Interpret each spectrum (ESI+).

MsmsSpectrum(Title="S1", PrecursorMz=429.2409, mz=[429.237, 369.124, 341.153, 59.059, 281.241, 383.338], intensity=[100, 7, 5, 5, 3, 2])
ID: Ion formula C24H38KO4+; adduct and structure open. This ion alone may not settle the call. tR 3.3 min.

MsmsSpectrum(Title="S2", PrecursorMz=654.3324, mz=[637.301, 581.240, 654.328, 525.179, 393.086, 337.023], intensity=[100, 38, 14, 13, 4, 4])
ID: Tentatively CC(C)(C)c1ccc(OP2(=O)OCC3(CO2)COP(=O)(Oc2ccc(C(C)(C)C)cc2C(C)(C)C)OC3)c(C(C)(C)C)c1 (C33H50O8P2, [M+NH4]+). This scan alone may not settle the call. Estimated probability 0.57. tR 2.5 min.
Fragment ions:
  m/z 654.328 C33H54NO8P2+ precursor
  m/z 637.301 C33H51O8P2+ loss of NH3
  m/z 581.240 C29H43O8P2+ loss of C4H11N
  m/z 525.179 C25H35O8P2+
  m/z 393.086 C15H23O8P2+
Chance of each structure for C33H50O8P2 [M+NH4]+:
  57% CC(C)(C)c1ccc(OP2(=O)OCC3(CO2)COP(=O)(Oc2ccc(C(C)(C)C)cc2C(C)(C)C)OC3)c(C(C)(C)C)c1
  43% not listed

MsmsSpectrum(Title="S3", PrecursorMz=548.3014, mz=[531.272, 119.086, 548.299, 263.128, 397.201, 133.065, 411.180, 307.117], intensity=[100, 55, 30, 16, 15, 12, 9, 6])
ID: C33H42NO6+; most likely C33H38O6 as [M+NH4]+. No structure assigned. Estimated probability 0.90. tR 2.1 min.
Fragment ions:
  m/z 548.299 C33H42NO6+ precursor
  m/z 531.272 C33H39O6+ loss of NH3
  m/z 411.180 C24H27O6+
  m/z 397.201 C24H29O5+
  m/z 307.117 C16H19O6+
  m/z 263.128 C15H19O4+
  m/z 133.065 C9H9O+
  m/z 119.086 C9H11+

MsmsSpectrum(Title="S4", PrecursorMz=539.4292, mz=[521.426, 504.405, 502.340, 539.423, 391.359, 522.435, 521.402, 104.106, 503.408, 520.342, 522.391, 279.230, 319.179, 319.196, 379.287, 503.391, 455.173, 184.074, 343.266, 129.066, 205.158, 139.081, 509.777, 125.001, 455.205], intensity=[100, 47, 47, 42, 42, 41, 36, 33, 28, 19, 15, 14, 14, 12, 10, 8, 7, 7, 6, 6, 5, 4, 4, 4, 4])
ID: Ion formula probably C32H59O6+. This scan alone may not settle the call. tR 1.3 min.

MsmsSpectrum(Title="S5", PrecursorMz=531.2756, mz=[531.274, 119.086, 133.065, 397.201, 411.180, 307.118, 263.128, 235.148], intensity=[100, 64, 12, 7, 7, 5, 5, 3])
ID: Ion formula probably C33H39O6+. This ion alone may not settle the call. Estimated probability 0.71. tR 2.2 min.
Fragment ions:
  m/z 531.274 C33H39O6+ precursor
  m/z 411.180 C24H27O6+
  m/z 397.201 C24H29O5+
  m/z 307.118 C16H19O6+
  m/z 263.128 C15H19O4+
  m/z 235.148 C18H19+
  m/z 133.065 C9H9O+
  m/z 119.086 C9H11+

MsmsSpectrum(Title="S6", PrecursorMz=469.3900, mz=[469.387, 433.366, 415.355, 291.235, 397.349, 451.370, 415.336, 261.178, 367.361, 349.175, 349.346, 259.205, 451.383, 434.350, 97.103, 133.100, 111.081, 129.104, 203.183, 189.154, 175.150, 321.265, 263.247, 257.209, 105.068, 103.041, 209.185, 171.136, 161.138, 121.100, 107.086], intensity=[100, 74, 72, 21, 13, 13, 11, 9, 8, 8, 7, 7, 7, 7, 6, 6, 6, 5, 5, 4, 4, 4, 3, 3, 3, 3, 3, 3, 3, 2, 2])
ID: Candidate ion formulas, none certain: C28H53O5+, score 0.85. If right, neutral C28H52O5, [M+H]+. Assuming C28H53O5+: fragments: 433.366 C28H49O3+, 415.355 C28H47O2+, 397.349 C28H45O+, 349.346 C24H45O+, 321.265 C17H37O5+, 133.100 C10H13+, 111.081 C7H11O+. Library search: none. tR 1.3 min.

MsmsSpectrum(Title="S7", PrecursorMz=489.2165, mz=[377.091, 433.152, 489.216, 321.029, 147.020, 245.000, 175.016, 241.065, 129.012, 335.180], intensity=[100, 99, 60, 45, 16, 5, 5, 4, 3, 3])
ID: Ion formula probably C23H39O7P2+. This ion alone may not settle the call. Estimated probability 0.80. tR 2.0 min.
Fragment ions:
  m/z 489.216 C23H39O7P2+ precursor
  m/z 433.152 C19H31O7P2+ loss of C4H8
  m/z 377.091 C15H23O7P2+
  m/z 321.029 C11H15O7P2+
  m/z 175.016 C6H8O4P+
  m/z 147.020 C5H8O3P+

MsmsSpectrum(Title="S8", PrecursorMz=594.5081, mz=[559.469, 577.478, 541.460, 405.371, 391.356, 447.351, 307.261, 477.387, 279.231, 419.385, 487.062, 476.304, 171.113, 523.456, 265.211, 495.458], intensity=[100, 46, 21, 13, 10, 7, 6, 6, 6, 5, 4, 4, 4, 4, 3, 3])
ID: C36H68NO5+; most likely C36H64O5 as [M+NH4]+. No structure assigned. Estimated probability 0.85. tR 3.1 min.
Fragment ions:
  m/z 559.469 C36H63O4+ loss of H2O + NH3
  m/z 541.460 C36H61O3+ loss of 2 H2O + NH3
  m/z 405.371 C27H49O2+
  m/z 391.356 C26H47O2+
  m/z 307.261 C20H35O2+
  m/z 279.231 C18H31O2+

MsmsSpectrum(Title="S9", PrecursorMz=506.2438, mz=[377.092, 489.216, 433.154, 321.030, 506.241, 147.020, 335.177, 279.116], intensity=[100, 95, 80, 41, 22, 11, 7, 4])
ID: C23H42NO7P2+; most likely C23H38O7P2 as [M+NH4]+. No structure assigned. Estimated probability 0.81. tR 2.2 min.
Fragment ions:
  m/z 506.241 C23H42NO7P2+ precursor
  m/z 489.216 C23H39O7P2+ loss of NH3
  m/z 433.154 C19H31O7P2+ loss of C4H11N
  m/z 377.092 C15H23O7P2+
  m/z 321.030 C11H15O7P2+
  m/z 147.020 C5H8O3P+
Chance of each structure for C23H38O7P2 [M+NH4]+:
  18% CC(C)(C)c1cc(C(C)(C)C)c(OP2OCC3(CO2)COP(=O)(O)OC3)c(C(C)(C)C)c1 (in silico)
  82% not listed

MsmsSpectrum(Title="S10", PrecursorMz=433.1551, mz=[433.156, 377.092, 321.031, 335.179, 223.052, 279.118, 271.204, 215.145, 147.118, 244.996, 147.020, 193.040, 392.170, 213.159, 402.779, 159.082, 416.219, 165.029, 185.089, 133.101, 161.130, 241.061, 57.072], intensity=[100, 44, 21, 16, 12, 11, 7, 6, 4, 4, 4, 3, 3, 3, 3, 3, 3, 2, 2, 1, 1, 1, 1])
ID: Neutral losses: C4H8 to 377.092, H3PO4 to 335.179. By mass alone: 147.118 C11H15+. No formula scored well. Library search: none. tR 2.2 min.

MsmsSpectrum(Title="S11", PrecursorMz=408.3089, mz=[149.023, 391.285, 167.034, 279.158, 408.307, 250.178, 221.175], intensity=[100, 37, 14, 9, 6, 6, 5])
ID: C24H42NO4+; most likely C24H38O4 as [M+NH4]+. No structure assigned. Class: Benzene and substituted derivatives. Estimated probability 0.87. tR 3.1 min.
Fragment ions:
  m/z 408.307 C24H42NO4+ precursor
  m/z 391.285 C24H39O4+ loss of NH3
  m/z 279.158 C16H23O4+
  m/z 221.175 C11H25O4+
  m/z 167.034 C8H7O4+
  m/z 149.023 C8H5O3+
Chance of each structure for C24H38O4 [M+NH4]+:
  30% Bis(2-ethylhexyl) terephthalate, CCCCC(CC)COC(=O)c1ccc(C(=O)OCC(CC)CCCC)cc1
  9% bis(2-ethylhexyl) benzene-1,3-dicarboxylate, CCCCC(CC)COC(=O)c1cccc(C(=O)OCC(CC)CCCC)c1
  6% dioctyl benzene-1,4-dicarboxylate, CCCCCCCCOC(=O)c1ccc(C(=O)OCCCCCCCC)cc1
  4% bis(6-methylheptyl) benzene-1,3-dicarboxylate, CC(C)CCCCCOC(=O)c1cccc(C(=O)OCCCCCC(C)C)c1
  4% dioctyl benzene-1,3-dicarboxylate, CCCCCCCCOC(=O)c1cccc(C(=O)OCCCCCCCC)c1
  47% not listed

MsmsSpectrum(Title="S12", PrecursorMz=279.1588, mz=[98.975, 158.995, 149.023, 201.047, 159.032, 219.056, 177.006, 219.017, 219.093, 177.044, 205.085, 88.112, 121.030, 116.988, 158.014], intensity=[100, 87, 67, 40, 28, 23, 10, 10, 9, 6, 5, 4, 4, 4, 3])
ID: Reads as calcium adduct ion (CaC10H27N2O4+). Estimated probability 0.73. tR 3.3 min.

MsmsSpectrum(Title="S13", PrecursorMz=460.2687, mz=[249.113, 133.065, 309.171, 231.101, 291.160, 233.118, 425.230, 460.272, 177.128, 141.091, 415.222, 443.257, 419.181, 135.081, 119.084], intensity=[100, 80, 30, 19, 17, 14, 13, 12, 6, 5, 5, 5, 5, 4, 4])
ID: C26H38NO6+; most likely C26H34O6 as [M+NH4]+. No structure assigned. Estimated probability 0.82. tR 1.3 min.
Fragment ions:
  m/z 460.272 C26H38NO6+ precursor
  m/z 425.230 C26H33O5+ loss of H2O + NH3
  m/z 309.171 C17H25O5+
  m/z 291.160 C17H23O4+
  m/z 249.113 C14H17O4+
  m/z 233.118 C14H17O3+
  m/z 231.101 C14H15O3+
  m/z 177.128 C12H17O+
  m/z 141.091 C8H13O2+
  m/z 135.081 C9H11O+
  m/z 133.065 C9H9O+

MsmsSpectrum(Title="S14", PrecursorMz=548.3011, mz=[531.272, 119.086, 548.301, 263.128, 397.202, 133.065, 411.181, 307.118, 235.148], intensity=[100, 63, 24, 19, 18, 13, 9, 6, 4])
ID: C33H42NO6+; most likely C33H38O6 as [M+NH4]+. No structure assigned. Estimated probability 0.90. tR 2.2 min.
Fragment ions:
  m/z 548.301 C33H42NO6+ precursor
  m/z 531.272 C33H39O6+ loss of NH3
  m/z 411.181 C24H27O6+
  m/z 397.202 C24H29O5+
  m/z 307.118 C16H19O6+
  m/z 263.128 C15H19O4+
  m/z 133.065 C9H9O+
  m/z 119.086 C9H11+

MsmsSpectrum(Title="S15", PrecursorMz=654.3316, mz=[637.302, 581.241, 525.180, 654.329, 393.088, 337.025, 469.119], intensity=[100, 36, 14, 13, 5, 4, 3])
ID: Tentatively CC(C)(C)c1ccc(OP2(=O)OCC3(CO2)COP(=O)(Oc2ccc(C(C)(C)C)cc2C(C)(C)C)OC3)c(C(C)(C)C)c1 (C33H50O8P2, [M+NH4]+). Estimated probability 0.63. tR 2.7 min.
Fragment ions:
  m/z 654.329 C33H54NO8P2+ precursor
  m/z 637.302 C33H51O8P2+ loss of NH3
  m/z 581.241 C29H43O8P2+ loss of C4H11N
  m/z 525.180 C25H35O8P2+
  m/z 393.088 C15H23O8P2+
Chance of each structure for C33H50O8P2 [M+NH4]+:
  63% CC(C)(C)c1ccc(OP2(=O)OCC3(CO2)COP(=O)(Oc2ccc(C(C)(C)C)cc2C(C)(C)C)OC3)c(C(C)(C)C)c1
  37% not listed

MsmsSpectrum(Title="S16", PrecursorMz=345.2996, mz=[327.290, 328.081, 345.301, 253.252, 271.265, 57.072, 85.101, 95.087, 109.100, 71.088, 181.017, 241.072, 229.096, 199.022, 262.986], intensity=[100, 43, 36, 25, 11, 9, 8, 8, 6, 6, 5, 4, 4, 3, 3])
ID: C20H41O4+; most likely C20H40O4 as [M+H]+. No structure assigned. Class: Glycerolipids. This scan alone may not settle the call. Estimated probability 0.87. tR 3.3 min.
Fragment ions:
  m/z 345.301 C20H41O4+ precursor
  m/z 327.290 C20H39O3+ loss of H2O
  m/z 271.265 C17H35O2+ loss of C3H6O2
  m/z 253.252 C17H33O+ loss of C3H8O3
  m/z 95.087 C7H11+
  m/z 85.101 C6H13+

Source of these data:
Sample origin: Homo sapiens
Study design: Lipidomics of retinal exudates in Coats disease, comparing subretinal fluid and cyst/blood-derived material with plasma from patients and a control. Pooled plasma, lipid standards and experiment pools serve as quality and reference samples.
Material: plasma
Clinical group: Coats disease
Data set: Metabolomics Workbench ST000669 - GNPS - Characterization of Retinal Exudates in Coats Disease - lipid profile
Tags: Metabolomics Workbench, ST000669, MS analysis
